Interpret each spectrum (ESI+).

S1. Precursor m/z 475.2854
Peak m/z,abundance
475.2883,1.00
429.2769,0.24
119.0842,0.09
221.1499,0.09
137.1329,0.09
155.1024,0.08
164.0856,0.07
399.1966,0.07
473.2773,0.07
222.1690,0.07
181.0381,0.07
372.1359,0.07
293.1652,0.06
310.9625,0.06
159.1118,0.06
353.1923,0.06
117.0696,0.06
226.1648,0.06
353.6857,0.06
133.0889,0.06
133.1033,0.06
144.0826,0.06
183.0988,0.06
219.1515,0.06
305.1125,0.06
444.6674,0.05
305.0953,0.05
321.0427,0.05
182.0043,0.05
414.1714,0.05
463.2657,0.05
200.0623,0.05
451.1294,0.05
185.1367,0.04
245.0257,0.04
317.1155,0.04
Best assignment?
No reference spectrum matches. No formula scored well. By mass alone: 137.1329 C10H17+, 117.0696 C9H9+. Retention 280 s.

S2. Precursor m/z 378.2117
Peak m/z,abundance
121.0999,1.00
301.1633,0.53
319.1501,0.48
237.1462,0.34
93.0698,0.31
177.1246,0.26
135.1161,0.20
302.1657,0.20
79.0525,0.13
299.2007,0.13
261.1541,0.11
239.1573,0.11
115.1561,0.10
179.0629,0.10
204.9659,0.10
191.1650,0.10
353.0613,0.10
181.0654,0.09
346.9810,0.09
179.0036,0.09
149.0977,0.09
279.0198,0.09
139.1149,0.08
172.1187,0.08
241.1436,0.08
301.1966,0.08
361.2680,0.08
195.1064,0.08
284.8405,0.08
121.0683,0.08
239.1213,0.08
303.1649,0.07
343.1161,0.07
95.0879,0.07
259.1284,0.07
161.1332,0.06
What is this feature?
Tentative composition C17H32NO8+. Retention 278 s.

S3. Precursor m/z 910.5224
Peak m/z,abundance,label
892.5084,1.00,C50H62N13O3+ loss of H2O
893.5063,0.49,
910.5178,0.36,precursor
675.3850,0.31,
693.3972,0.30,
729.4249,0.30,
676.3940,0.15,
195.1015,0.15,C11H15O3+
711.4215,0.13,
463.2869,0.13,
145.0997,0.13,
213.1166,0.12,
279.1594,0.12,
131.0857,0.11,C10H11+
694.3975,0.11,
639.3805,0.11,
155.0853,0.11,C12H11+
657.3823,0.10,
658.3850,0.10,
894.5258,0.09,
199.1507,0.09,
153.0879,0.09,
299.1476,0.09,C12H15N10+
147.1196,0.08,
335.1792,0.08,C26H23+
175.1140,0.08,
207.1147,0.08,
369.1516,0.08,C15H17N10O2+
691.3915,0.08,
891.8616,0.08,
109.1018,0.07,C8H13+
151.1115,0.07,C10H15O+
179.0842,0.07,C14H11+
309.1867,0.07,
649.3768,0.07,
875.5005,0.07,
Best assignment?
Tentative composition C50H64N13O4+. Another ion of the same compound would help confirm this. Confidence 0.63. Retention 281 s.

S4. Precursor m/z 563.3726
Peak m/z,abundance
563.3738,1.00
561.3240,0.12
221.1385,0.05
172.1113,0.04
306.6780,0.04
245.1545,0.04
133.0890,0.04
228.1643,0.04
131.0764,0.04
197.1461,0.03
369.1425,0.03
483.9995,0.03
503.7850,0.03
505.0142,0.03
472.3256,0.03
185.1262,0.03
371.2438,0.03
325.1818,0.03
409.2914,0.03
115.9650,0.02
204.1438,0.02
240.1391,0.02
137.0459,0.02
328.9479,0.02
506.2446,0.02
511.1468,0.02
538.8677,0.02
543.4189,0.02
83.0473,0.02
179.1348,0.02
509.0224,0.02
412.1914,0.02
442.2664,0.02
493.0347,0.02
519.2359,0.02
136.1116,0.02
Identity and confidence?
Tentative composition C27H56NaO10+. Another ion of the same compound would help confirm this. Retention 281 s.

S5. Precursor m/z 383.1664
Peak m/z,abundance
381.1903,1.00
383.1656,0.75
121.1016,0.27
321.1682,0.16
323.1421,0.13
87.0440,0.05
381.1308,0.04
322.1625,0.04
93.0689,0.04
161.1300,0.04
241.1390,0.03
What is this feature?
Tentative composition C17H28NaO8+. This scan alone may not settle the call. Retention 279 s.

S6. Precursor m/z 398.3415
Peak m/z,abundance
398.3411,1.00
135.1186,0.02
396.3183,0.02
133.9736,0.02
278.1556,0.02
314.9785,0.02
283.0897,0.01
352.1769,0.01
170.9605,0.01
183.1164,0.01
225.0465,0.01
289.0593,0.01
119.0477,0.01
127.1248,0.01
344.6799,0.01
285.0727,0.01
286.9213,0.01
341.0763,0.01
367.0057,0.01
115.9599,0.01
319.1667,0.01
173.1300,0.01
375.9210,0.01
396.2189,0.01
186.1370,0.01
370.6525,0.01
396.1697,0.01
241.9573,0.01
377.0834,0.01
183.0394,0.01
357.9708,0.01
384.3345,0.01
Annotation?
Tentative composition C27H44NO+. This scan alone may not settle the call. Retention 277 s.

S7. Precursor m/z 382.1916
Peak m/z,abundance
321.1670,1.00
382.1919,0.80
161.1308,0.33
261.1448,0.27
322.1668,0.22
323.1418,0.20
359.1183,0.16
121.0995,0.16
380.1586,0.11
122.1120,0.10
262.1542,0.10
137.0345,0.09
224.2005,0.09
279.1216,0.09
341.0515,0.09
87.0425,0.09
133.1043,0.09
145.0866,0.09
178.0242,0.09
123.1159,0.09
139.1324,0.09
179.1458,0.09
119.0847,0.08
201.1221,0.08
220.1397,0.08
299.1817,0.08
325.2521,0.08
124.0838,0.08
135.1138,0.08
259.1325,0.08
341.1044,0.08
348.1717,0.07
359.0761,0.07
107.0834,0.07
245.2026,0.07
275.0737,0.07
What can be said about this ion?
C18H30NaO7+; most likely C18H30O7 as [M+Na]+. No structure assigned. The selected precursor is its M+1 isotope peak. Confidence 0.70. Retention 280 s.

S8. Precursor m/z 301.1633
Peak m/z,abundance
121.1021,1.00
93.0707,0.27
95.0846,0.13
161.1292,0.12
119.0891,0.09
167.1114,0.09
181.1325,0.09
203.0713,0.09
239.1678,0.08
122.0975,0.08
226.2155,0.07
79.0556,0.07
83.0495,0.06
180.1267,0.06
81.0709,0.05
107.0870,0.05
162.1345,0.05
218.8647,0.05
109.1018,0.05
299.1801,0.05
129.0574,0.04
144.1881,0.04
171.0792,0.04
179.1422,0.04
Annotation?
Composition C15H25O6+; not identified further. This scan alone may not settle the call. Retention 278 s.

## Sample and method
Sample origin: Homo sapiens
Instrument: maXis impact HD
Extract: 90% ethanol-water
Method: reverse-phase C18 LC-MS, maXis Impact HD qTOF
Material: stool (fecal swab)
Title: American Gut Phase 1 - Metabolomics
MassIVE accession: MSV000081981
